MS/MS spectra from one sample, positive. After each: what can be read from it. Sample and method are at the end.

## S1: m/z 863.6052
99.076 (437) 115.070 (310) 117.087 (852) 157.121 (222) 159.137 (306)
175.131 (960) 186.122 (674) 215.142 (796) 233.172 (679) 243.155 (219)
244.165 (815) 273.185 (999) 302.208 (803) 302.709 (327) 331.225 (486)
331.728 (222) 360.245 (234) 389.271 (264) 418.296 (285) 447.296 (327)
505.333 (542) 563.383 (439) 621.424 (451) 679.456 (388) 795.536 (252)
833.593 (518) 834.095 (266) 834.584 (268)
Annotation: Losses from the precursor: CH2O to 833.593, C5H8 to 795.536. Formula: undetermined. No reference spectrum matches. Retention 6.5 min.

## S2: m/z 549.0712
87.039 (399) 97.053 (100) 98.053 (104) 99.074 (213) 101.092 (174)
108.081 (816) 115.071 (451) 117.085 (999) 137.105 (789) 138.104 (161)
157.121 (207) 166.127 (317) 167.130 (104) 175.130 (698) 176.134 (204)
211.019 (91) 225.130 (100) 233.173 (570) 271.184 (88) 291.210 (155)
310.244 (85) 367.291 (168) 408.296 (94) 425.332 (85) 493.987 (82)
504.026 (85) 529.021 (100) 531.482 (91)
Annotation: Fragments with one fitting formula: 108.081 C7H10N+. Formula: undetermined. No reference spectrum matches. Retention 6.5 min.

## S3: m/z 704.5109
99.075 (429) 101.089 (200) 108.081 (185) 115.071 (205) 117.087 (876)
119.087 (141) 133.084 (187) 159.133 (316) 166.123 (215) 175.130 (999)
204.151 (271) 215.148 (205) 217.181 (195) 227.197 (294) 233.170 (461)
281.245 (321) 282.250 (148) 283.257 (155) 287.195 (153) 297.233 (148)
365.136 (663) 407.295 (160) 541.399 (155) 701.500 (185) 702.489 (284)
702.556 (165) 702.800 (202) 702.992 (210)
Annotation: Fragments with one fitting formula: 108.081 C7H10N+. Formula: undetermined. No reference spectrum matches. Retention 6.6 min.

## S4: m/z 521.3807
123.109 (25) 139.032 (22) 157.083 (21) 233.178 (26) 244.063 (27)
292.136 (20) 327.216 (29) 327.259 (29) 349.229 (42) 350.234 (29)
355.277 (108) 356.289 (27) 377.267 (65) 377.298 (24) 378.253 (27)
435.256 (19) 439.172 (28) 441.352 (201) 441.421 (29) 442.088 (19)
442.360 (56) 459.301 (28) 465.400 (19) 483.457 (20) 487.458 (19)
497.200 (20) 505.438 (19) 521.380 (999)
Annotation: Tentative composition C29H54NaO6+. Retention 6.6 min.
Annotated peaks: 157.083: C6H14NaO3+ | 355.277: C19H40NaO4+ | 377.267: C21H38NaO4+ | 377.298: C22H42NaO3+ | 521.380: C29H54NaO6+ precursor

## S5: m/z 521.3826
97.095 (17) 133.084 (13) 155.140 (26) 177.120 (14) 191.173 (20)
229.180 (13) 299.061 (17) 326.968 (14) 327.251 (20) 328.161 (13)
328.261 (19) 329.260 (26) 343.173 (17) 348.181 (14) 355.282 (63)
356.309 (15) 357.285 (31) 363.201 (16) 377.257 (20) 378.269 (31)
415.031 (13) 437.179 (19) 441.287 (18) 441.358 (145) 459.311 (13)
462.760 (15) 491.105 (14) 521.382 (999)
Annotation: Tentative composition C29H54NaO6+. Retention 6.6 min.
Annotated peaks: 229.180: C13H25O3+ | 441.358: C26H49O5+ | 521.382: C29H54NaO6+ precursor

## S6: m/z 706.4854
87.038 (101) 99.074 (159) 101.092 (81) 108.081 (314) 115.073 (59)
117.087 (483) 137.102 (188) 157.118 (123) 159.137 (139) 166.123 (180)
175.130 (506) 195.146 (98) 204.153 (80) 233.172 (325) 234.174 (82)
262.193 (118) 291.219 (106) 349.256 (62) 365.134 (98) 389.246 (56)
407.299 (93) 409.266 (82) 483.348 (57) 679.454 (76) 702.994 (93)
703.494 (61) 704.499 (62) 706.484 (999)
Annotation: Fragments with one fitting formula: 166.123 C10H16NO+, 108.081 C7H10N+. Formula: undetermined. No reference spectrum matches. Retention 6.8 min.

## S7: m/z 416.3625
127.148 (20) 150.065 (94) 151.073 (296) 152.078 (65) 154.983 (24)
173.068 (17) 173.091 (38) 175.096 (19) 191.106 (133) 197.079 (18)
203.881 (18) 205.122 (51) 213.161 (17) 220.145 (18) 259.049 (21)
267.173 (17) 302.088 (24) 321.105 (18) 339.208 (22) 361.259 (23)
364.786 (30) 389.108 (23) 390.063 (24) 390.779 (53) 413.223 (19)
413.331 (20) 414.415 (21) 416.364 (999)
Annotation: Fragments with one fitting formula: 127.148 C9H19+. Tentative formulas, best first: C26H46N3O+ 0.09. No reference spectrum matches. Retention 6.8 min.

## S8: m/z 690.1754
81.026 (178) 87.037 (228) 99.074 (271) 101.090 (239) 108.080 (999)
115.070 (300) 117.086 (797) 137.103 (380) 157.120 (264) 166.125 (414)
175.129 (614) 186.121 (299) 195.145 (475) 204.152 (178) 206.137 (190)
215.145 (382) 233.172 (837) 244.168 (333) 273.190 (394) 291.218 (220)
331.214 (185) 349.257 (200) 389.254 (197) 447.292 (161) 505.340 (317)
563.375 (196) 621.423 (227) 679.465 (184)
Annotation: Formula: undetermined. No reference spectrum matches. Retention 6.8 min.

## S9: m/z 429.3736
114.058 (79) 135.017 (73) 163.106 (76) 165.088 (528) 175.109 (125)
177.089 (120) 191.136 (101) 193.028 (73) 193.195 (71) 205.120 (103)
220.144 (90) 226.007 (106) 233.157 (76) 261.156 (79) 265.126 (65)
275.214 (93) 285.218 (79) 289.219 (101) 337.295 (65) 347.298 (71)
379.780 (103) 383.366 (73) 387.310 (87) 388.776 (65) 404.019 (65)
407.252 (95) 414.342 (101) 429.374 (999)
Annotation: Tentative composition C29H49O2+. Retention 7.0 min.

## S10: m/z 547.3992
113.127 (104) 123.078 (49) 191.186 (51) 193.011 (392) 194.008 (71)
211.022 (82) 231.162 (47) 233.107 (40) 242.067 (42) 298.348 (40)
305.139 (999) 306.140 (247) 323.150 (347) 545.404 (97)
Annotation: Likely formula C33H54O6 ([M+H]+, ion C33H55O6+). Retention 7.2 min.
Candidates for C33H54O6 [M+H]+, with the chance of each: 0.30 Tris(2-ethylhexyl)trimellitate, CCCCC(CC)COC(=O)c1ccc(C(=O)OCC(CC)CCCC)c(C(=O)OCC(CC)CCCC)c1 | 0.14 trioctyl benzene-1,2,4-tricarboxylate, CCCCCCCCOC(=O)c1ccc(C(=O)OCCCCCCCC)c(C(=O)OCCCCCCCC)c1 | 0.09 tris(6-methylheptyl) benzene-1,2,4-tricarboxylate, CC(C)CCCCCOC(=O)c1ccc(C(=O)OCCCCCC(C)C)c(C(=O)OCCCCCC(C)C)c1 | 0.04 trioctan-2-yl benzene-1,2,4-tricarboxylate, CCCCCCC(C)OC(=O)c1ccc(C(=O)OC(C)CCCCCC)c(C(=O)OC(C)CCCCCC)c1 | 0.43 other
Annotated peaks: 193.011: C9H5O5+ | 211.022: C9H7O6+ | 305.139: C17H21O5+ | 323.150: C17H23O6+

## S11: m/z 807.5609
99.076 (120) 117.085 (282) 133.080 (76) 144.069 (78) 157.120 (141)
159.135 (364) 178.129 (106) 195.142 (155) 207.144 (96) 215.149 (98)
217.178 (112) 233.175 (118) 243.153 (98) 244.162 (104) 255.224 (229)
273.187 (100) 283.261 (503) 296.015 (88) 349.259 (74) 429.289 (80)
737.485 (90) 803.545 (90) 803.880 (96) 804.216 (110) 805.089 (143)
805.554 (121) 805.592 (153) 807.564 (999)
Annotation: Tentative composition C45H80N2O8P+. This scan alone may not settle the call. Retention 7.2 min.

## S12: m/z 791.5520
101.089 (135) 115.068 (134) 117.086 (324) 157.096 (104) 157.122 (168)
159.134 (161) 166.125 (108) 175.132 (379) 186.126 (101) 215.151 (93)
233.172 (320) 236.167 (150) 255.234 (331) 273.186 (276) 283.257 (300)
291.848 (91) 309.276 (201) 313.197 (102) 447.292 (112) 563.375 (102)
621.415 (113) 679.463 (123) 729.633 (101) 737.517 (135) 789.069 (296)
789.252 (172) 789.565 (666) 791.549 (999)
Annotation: Tentative composition C44H81NaO8P+. This ion alone may not settle the call. Retention 7.3 min.

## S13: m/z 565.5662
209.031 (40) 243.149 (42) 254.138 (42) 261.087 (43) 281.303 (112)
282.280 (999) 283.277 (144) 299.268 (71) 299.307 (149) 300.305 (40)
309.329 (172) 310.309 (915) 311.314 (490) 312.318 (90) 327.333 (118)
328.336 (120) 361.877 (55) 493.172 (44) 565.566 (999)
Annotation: [M+H]+ of C36H72N2O2; a weak lead is N-[2-(hexadecanoylamino)ethyl]octadecanamide, CCCCCCCCCCCCCCCCCC(=O)NCCNC(=O)CCCCCCCCCCCCCCC or something close to it. Retention 7.3 min.
Candidates for C36H72N2O2 [M+H]+, with the chance of each: 0.69 N-[2-(hexadecanoylamino)ethyl]octadecanamide, CCCCCCCCCCCCCCCCCC(=O)NCCNC(=O)CCCCCCCCCCCCCCC | 0.31 other
Annotated peaks: 282.280: C18H36NO+ | 299.268: C17H35N2O2+ | 299.307: C18H39N2O+ | 310.309: C20H40NO+ | 327.333: C20H43N2O+ | 565.566: C36H73N2O2+ precursor

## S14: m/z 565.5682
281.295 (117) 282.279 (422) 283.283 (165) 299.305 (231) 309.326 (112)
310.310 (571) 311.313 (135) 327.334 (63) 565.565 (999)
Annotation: Likely N-[2-(hexadecanoylamino)ethyl]octadecanamide, CCCCCCCCCCCCCCCCCC(=O)NCCNC(=O)CCCCCCCCCCCCCCC or a close isomer (C36H72N2O2, [M+H]+). Retention 7.3 min.
Candidates for C36H72N2O2 [M+H]+, with the chance of each: 0.72 N-[2-(hexadecanoylamino)ethyl]octadecanamide, CCCCCCCCCCCCCCCCCC(=O)NCCNC(=O)CCCCCCCCCCCCCCC | 0.28 other
Annotated peaks: 281.295: C18H37N2+ | 282.279: C18H36NO+ | 299.305: C18H39N2O+ | 309.326: C20H41N2+ | 310.310: C20H40NO+ | 327.334: C20H43N2O+ | 565.565: C36H73N2O2+ precursor

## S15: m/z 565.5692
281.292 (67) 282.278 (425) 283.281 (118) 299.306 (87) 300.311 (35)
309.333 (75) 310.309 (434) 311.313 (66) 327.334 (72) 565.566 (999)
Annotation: Likely N-[2-(hexadecanoylamino)ethyl]octadecanamide, CCCCCCCCCCCCCCCCCC(=O)NCCNC(=O)CCCCCCCCCCCCCCC or a close isomer (C36H72N2O2, [M+H]+). Retention 7.4 min.
Candidates for C36H72N2O2 [M+H]+, with the chance of each: 0.71 N-[2-(hexadecanoylamino)ethyl]octadecanamide, CCCCCCCCCCCCCCCCCC(=O)NCCNC(=O)CCCCCCCCCCCCCCC | 0.29 other
Annotated peaks: 281.292: C18H37N2+ | 282.278: C18H36NO+ | 299.306: C18H39N2O+ | 310.309: C20H40NO+ | 327.334: C20H43N2O+ | 565.566: C36H73N2O2+ precursor

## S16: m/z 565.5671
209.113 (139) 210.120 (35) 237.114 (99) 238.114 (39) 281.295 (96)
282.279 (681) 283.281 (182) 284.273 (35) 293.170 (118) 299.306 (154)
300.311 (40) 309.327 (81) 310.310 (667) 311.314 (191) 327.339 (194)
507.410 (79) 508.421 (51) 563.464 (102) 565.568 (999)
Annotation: Tentative composition C36H73N2O2+. Retention 7.4 min.
Candidates for C36H72N2O2 [M+H]+, with the chance of each: 0.21 N-[2-(hexadecanoylamino)ethyl]octadecanamide, CCCCCCCCCCCCCCCCCC(=O)NCCNC(=O)CCCCCCCCCCCCCCC | 0.11 N-[4-(hexadecanoylamino)butyl]hexadecanamide, CCCCCCCCCCCCCCCC(=O)NCCCCNC(=O)CCCCCCCCCCCCCCC | 0.68 other
Annotated peaks: 281.295: C18H37N2+ | 282.279: C18H36NO+ | 299.306: C18H39N2O+ | 309.327: C20H41N2+ | 310.310: C20H40NO+ | 327.339: C20H43N2O+ | 565.568: C36H73N2O2+ precursor

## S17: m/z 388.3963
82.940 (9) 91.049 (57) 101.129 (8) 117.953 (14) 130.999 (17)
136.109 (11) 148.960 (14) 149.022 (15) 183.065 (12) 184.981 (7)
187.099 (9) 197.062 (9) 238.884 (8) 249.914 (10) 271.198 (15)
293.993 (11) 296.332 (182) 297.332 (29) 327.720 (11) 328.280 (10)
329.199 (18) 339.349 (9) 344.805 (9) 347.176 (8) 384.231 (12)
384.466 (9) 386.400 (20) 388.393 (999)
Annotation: [M]+ of C27H50N; a weak lead is N-Benzyldimethylstearyl ammonium, CCCCCCCCCCCCCCCCCC[N+](C)(C)Cc1ccccc1 or something close to it. Retention 7.4 min.
Candidates for C27H50N [M]+, with the chance of each: 0.58 N-Benzyldimethylstearyl ammonium, CCCCCCCCCCCCCCCCCC[N+](C)(C)Cc1ccccc1 | 0.42 other
Annotated peaks: 296.332: C20H42N+ | 388.393: C27H50N+ precursor

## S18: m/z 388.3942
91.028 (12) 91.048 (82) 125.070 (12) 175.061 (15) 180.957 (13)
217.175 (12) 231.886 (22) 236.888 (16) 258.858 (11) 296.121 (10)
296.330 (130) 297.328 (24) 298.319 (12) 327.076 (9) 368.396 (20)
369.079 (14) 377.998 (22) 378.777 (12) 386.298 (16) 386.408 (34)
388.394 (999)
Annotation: Likely N-Benzyldimethylstearyl ammonium, CCCCCCCCCCCCCCCCCC[N+](C)(C)Cc1ccccc1 or a close isomer (C27H50N, [M]+). Retention 7.4 min.

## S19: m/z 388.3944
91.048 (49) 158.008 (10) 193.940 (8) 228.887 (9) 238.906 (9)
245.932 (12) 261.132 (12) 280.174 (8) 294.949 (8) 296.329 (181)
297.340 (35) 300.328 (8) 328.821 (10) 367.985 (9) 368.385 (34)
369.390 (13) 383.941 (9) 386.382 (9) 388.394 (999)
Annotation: Likely N-Benzyldimethylstearyl ammonium, CCCCCCCCCCCCCCCCCC[N+](C)(C)Cc1ccccc1 or a close isomer (C27H50N, [M]+). Class: Benzene and substituted derivatives. This scan alone may not settle the call. Retention 7.4 min.
Candidates for C27H50N [M]+, with the chance of each: 0.31 N-Benzyldimethylstearyl ammonium, CCCCCCCCCCCCCCCCCC[N+](C)(C)Cc1ccccc1 | 0.06 benzyl-methyl-octyl-undecylazanium, CCCCCCCCCCC[N+](C)(CCCCCCCC)Cc1ccccc1 | 0.03 benzyl-dimethyl-octadecan-3-ylazanium, CCCCCCCCCCCCCCCC(CC)[N+](C)(C)Cc1ccccc1 | 0.03 benzyl-dimethyl-octadecan-2-ylazanium, CCCCCCCCCCCCCCCCC(C)[N+](C)(C)Cc1ccccc1 | 0.57 other
Annotated peaks: 296.329: C20H42N+ | 388.394: C27H50N+ precursor

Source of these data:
Organism: Homo sapiens
Acquired on: maXis
Study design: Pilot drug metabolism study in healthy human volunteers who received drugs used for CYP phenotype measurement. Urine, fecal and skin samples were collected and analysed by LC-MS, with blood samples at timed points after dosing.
Clinical group: healthy
Material: skin
Study: DrugMetabolism
